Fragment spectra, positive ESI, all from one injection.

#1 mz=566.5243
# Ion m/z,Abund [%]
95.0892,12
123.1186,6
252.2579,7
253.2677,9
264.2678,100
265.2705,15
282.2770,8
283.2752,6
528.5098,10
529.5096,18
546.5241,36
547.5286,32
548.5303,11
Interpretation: Best ion formula, uncertain: C36H69O4+. The selected precursor is its M+1 isotope peak. RT 671 s.

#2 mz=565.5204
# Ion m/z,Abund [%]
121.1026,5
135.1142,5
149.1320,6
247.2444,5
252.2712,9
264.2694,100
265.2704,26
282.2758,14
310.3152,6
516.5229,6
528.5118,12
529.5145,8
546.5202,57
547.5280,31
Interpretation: Best ion formula, uncertain: C36H69O4+. Much of the strong signal is not assigned to this ion. RT 672 s.

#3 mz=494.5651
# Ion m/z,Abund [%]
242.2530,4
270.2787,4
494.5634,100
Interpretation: Best ion formula, uncertain: C34H72N+. A better scan would help confirm this. RT 690 s.

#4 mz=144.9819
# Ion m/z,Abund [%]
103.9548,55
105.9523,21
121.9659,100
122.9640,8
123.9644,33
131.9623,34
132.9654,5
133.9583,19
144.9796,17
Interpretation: Likely inorganic or metal-containing ion. Confidence 0.80. RT 298 s.

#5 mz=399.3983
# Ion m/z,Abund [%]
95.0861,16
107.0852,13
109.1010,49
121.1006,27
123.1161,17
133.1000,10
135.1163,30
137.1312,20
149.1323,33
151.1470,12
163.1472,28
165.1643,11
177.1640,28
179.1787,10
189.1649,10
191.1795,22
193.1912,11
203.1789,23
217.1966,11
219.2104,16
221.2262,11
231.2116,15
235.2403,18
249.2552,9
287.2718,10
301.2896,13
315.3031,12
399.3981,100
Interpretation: Best ion formula, uncertain: C29H51+. Confidence 0.85. RT 731 s.
Fragment ions: 95.0861 C7H11+ | 107.0852 C8H11+ | 109.1010 C8H13+ | 121.1006 C9H13+ | 123.1161 C9H15+ | 133.1000 C10H13+ | 135.1163 C10H15+ | 149.1323 C11H17+ | 151.1470 C11H19+ | 163.1472 C12H19+ | 165.1643 C12H21+ | 177.1640 C13H21+ | 179.1787 C13H23+ | 191.1795 C14H23+ | 203.1789 C15H23+ loss of C14H28 | 219.2104 C16H27+ loss of C13H24 | 221.2262 C16H29+ loss of C13H22 | 231.2116 C17H27+ loss of C12H24 | 235.2403 C17H31+ loss of C12H20 | 287.2718 C21H35+ loss of C8H16 | 301.2896 C22H37+ loss of C7H14 | 315.3031 C23H39+ loss of C6H12 | 399.3981 C29H51+ precursor

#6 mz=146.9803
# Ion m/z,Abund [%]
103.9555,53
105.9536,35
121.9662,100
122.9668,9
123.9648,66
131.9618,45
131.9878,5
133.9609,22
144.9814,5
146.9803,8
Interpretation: Likely inorganic or metal-containing ion. Confidence 0.80. RT 379 s.

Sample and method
Instrument: maXis
Study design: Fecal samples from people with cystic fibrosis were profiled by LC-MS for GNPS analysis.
Run type: blank
Study: CF Fecal study
Keywords: cystic fibrosis, fecal
MassIVE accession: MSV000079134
